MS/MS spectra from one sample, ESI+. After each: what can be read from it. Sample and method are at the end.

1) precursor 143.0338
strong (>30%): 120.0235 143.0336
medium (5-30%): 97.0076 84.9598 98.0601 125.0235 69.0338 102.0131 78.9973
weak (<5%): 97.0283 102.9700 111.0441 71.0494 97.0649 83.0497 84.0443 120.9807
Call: Likely formula C6H6O4 ([M+H]+, ion C6H7O4+). Some main peaks are unassigned, so the spectrum may be mixed. RT = 31 s

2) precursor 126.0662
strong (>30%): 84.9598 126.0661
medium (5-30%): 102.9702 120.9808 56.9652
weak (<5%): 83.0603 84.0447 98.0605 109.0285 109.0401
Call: Ion formula probably C5H8N3O+. The call may need more than this one scan. Some main peaks are unassigned, so the spectrum may be mixed. RT = 50 s

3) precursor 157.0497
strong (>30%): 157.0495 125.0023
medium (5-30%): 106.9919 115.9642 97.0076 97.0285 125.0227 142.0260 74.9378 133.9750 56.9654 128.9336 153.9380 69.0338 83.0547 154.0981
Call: Ion formula probably C7H9O4+. RT = 53 s

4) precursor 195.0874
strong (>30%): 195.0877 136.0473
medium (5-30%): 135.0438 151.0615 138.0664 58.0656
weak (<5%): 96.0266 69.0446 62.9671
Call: Ion formula probably C8H11N4O2+. RT = 74 s

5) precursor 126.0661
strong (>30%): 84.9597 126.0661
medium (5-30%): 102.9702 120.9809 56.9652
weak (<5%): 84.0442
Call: Ion formula probably C5H8N3O+. The call may need more than this one scan. Some main peaks are unassigned, so the spectrum may be mixed. RT = 94 s

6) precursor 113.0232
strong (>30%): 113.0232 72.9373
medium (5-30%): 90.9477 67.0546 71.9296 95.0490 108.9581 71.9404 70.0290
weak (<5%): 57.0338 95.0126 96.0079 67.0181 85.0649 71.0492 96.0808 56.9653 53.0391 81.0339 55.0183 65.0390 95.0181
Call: Ion formula probably C5H5O3+. RT = 95 s

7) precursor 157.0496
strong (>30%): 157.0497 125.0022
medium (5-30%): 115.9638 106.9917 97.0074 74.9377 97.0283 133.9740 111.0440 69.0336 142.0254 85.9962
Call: Ion formula probably C7H9O4+. Some main peaks are unassigned, so the spectrum may be mixed. RT = 98 s

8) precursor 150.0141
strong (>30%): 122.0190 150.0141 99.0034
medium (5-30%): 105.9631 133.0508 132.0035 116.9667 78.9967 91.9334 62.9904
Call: Mass differences fit H2O to 132.0035, CO to 122.0190. RT = 109 s

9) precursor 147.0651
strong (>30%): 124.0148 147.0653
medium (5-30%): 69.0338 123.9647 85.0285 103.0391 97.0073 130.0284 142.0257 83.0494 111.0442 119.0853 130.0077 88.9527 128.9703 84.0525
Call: Ion formula C6H11O4+; adduct and structure open. Some main peaks are unassigned, so the spectrum may be mixed. RT = 123 s

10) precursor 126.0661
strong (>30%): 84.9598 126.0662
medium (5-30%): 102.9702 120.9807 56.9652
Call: Ion formula probably C5H8N3O+. The call may need more than this one scan. Some main peaks are unassigned, so the spectrum may be mixed. RT = 139 s

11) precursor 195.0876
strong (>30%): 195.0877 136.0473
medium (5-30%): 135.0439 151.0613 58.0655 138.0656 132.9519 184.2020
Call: Ion formula probably C8H11N4O2+. RT = 141 s

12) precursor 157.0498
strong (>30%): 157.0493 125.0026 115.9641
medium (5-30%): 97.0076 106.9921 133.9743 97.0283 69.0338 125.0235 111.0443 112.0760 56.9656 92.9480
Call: Ion formula probably C7H9O4+. Some main peaks are unassigned, so the spectrum may be mixed. RT = 142 s

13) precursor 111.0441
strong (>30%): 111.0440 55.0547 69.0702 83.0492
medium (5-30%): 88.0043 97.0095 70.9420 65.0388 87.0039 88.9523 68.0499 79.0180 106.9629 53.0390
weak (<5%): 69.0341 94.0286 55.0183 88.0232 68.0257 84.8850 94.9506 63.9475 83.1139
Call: Ion formula C6H7O2+; adduct and structure open. RT = 142 s

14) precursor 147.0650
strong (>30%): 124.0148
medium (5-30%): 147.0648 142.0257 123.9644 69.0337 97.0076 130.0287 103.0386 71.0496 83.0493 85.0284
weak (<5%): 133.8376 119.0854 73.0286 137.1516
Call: Ion formula C6H11O4+; adduct and structure open. Some main peaks are unassigned, so the spectrum may be mixed. RT = 145 s

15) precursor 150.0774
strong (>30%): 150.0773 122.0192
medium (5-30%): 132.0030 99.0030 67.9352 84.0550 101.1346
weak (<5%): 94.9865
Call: Ion formula probably C6H8N5+. RT = 166 s

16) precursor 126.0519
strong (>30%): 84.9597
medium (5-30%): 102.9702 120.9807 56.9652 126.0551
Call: Likely inorganic or metal-containing ion. RT = 172 s

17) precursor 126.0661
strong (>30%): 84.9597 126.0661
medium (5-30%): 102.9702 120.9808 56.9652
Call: Ion formula probably C5H8N3O+. The call may need more than this one scan. Some main peaks are unassigned, so the spectrum may be mixed. RT = 183 s

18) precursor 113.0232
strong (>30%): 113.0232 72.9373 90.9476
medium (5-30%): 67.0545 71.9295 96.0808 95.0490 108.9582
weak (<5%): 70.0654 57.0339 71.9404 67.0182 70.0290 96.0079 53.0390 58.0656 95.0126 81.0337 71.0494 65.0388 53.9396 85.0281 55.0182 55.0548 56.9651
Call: Ion formula probably C5H5O3+. RT = 184 s

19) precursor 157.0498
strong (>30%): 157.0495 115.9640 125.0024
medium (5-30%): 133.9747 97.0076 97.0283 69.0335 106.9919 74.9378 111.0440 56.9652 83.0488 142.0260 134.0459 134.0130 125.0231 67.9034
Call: Ion formula probably C7H9O4+. RT = 188 s

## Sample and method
MS platform: Q Exactive
Method: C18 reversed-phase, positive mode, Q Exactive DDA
Run type: blank
Dataset: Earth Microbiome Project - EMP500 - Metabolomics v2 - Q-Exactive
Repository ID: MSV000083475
